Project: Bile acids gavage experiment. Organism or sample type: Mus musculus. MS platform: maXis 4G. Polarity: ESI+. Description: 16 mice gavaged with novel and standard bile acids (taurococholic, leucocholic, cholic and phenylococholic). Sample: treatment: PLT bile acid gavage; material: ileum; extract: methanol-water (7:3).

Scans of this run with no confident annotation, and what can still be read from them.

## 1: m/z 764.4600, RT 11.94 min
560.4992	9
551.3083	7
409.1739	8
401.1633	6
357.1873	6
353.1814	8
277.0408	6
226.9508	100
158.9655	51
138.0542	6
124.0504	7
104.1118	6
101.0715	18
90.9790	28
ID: Fragments with one fitting formula: 124.0504 C5H6N3O+, 101.0715 C4H9N2O+.

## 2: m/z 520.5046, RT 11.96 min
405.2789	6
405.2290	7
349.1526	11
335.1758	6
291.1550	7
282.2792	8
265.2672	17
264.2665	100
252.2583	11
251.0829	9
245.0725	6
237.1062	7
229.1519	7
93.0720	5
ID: Composition C34H66NO2+; not identified further.

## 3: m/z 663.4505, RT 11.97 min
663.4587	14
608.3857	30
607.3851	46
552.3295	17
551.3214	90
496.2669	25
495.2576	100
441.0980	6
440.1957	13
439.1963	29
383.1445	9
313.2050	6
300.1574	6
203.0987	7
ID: Tentative composition C42H64O4P+. Much of the strong signal is not assigned to this ion.
